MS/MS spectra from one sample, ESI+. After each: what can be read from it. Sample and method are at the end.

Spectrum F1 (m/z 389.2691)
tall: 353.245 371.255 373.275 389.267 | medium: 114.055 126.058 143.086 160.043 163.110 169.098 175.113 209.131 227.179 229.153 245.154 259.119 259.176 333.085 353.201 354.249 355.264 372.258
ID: Ion C24H37O4+, likely [M+H]+ of C24H36O4; structure open. RT = 4.9 min

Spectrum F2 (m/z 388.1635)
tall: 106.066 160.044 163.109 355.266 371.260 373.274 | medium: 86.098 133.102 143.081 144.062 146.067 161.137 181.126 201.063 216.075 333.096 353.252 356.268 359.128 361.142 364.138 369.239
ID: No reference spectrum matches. Formula: undetermined. By mass alone: 133.102 C10H13+, 106.066 C7H8N+, 86.098 C5H12N+. Possible markers: 86.098 (leucine or isoleucine immonium). RT = 4.8 min

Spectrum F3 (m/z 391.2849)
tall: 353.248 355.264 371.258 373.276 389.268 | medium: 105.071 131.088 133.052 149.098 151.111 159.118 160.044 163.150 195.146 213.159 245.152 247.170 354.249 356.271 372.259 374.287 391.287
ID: The ion is C24H39O4+. RT = 4.9 min

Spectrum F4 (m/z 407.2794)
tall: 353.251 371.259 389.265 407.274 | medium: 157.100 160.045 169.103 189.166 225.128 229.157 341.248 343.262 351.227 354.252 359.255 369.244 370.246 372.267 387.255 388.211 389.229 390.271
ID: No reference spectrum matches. Formula: undetermined. Losses from the precursor: 2 H2O to 371.259, CH2O2 + H2O to 343.262. RT = 4.8 min

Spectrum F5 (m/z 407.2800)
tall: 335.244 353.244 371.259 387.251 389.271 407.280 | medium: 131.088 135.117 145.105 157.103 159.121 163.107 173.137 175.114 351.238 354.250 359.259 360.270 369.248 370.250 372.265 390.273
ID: The ion is C24H39O5+. RT = 4.8 min

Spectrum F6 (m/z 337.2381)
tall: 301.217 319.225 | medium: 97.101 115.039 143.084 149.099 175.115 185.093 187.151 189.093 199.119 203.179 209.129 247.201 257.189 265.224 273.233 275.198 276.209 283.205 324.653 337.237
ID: Ion C20H33O4+, likely [M+H]+ of C20H32O4; structure open. Some main peaks are unassigned, so the spectrum may be mixed. RT = 4.9 min

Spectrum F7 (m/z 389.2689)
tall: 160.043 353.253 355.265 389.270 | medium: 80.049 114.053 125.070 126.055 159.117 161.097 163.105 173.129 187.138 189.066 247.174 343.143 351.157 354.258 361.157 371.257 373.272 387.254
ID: Tentative composition C24H37O4+. Some main peaks are unassigned, so the spectrum may be mixed. RT = 4.7 min

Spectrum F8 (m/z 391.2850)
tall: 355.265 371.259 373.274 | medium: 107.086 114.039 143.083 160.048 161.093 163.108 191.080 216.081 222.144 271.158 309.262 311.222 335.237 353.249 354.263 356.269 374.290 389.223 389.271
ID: The ion is C24H39O4+. RT = 4.8 min

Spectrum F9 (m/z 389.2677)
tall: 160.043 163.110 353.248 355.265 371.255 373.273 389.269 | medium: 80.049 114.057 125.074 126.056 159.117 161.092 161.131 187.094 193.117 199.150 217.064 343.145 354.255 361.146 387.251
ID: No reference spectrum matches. Formula: undetermined. Losses from the precursor: 2 H2O to 353.248. By mass alone: 159.117 C12H15+, 114.057 C5H8NO2+, 80.049 C5H6N+. RT = 4.8 min

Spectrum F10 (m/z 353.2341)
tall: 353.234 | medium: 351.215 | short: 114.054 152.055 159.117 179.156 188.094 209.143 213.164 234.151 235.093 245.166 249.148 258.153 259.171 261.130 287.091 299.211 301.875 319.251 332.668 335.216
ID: Tentative composition C20H33O5+. This scan alone may not settle the call. RT = 4.9 min

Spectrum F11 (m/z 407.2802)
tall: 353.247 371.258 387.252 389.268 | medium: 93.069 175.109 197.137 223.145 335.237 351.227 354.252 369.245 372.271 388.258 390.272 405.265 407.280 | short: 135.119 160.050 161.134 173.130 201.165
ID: Ion C24H39O5+, likely [M+H]+ of C24H38O5; structure open. Likely class: Steroids and steroid derivatives. RT = 4.8 min.
Fragment ions: 407.280 precursor; 389.268 C24H37O4+; 371.258 C24H35O3+; 353.247 C24H33O2+; 335.237 C24H31O+; 201.165 C15H21+; 93.069 C7H9+

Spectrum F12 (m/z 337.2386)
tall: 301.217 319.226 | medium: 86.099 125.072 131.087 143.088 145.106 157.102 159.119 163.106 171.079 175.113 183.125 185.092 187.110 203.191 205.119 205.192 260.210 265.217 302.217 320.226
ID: The ion is C20H33O4+. Some main peaks are unassigned, so the spectrum may be mixed. RT = 4.9 min

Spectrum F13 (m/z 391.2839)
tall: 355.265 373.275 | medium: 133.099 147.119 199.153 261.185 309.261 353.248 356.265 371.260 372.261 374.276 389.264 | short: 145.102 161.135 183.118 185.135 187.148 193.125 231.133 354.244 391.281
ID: The ion is C24H39O4+. Likely class: Steroids and steroid derivatives. This scan alone may not settle the call. RT = 4.9 min.
Fragment ions: 391.281 precursor; 373.275 C24H37O3+; 355.265 C24H35O2+; 261.185 C17H25O2+; 187.148 C14H19+; 183.118 C14H15+; 145.102 C11H13+

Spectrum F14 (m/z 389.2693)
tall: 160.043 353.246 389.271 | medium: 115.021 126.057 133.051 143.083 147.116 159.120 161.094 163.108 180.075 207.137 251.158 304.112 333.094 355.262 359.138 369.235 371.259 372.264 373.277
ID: The ion is C24H37O4+. Some main peaks are unassigned, so the spectrum may be mixed. RT = 4.8 min

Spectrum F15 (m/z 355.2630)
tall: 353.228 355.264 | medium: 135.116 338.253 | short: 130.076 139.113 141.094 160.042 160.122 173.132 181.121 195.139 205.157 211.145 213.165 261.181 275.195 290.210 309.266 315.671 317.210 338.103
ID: Tentative composition C24H35O2+. RT = 4.8 min

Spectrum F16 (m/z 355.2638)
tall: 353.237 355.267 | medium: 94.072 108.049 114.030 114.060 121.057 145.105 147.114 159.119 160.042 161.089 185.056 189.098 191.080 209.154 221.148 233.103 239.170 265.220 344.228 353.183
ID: Tentative composition C24H35O2+. This scan alone may not settle the call. Some main peaks are unassigned, so the spectrum may be mixed. RT = 4.8 min

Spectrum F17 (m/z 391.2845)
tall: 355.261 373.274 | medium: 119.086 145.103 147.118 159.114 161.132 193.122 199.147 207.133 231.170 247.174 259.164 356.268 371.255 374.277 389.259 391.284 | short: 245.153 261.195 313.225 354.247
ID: The ion is C24H39O4+. Likely class: Steroids and steroid derivatives. This scan alone may not settle the call. RT = 4.8 min.
Fragment ions: 391.284 precursor; 373.274 C24H37O3+; 355.261 C24H35O2+; 245.153 C16H21O2+; 193.122 C12H17O2+; 161.132 C12H17+; 147.118 C11H15+; 145.103 C11H13+; 119.086 C9H11+

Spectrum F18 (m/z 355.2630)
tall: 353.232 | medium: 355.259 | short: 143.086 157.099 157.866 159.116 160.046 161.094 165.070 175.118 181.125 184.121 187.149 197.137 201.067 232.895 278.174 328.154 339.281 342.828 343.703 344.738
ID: Tentative composition C24H35O2+. This scan alone may not settle the call. Some main peaks are unassigned, so the spectrum may be mixed. RT = 4.9 min

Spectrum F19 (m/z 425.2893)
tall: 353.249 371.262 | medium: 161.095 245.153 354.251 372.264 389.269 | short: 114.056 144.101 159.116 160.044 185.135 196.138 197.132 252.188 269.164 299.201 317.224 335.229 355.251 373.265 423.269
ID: Ion C24H41O6+, likely [M+H]+ of C24H40O6; structure open. Likely class: Steroids and steroid derivatives. RT = 4.9 min.
Fragment ions: 389.269 C24H37O4+; 371.262 C24H35O3+; 353.249 C24H33O2+; 197.132 C15H17+; 159.116 C12H15+

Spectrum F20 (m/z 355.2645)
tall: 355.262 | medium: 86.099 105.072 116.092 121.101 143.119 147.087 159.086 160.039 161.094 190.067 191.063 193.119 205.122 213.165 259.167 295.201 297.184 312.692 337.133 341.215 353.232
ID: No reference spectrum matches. Formula: undetermined. RT = 4.8 min

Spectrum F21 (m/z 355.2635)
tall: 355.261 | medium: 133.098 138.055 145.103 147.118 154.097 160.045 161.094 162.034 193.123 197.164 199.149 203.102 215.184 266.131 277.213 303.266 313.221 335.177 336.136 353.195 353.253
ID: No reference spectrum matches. Formula: undetermined. By mass alone: 147.118 C11H15+, 145.103 C11H13+. RT = 4.7 min

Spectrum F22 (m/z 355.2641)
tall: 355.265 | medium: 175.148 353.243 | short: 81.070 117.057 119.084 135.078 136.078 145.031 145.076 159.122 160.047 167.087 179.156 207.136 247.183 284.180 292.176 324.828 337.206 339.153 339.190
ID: Tentative composition C24H35O2+. RT = 4.7 min

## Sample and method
Sample origin: Mus musculus
Instrument: maXis
Preparation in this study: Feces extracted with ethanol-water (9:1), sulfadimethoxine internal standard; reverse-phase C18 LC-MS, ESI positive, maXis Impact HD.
Material: feces
Extract: ethanol-water (9:1)
Method: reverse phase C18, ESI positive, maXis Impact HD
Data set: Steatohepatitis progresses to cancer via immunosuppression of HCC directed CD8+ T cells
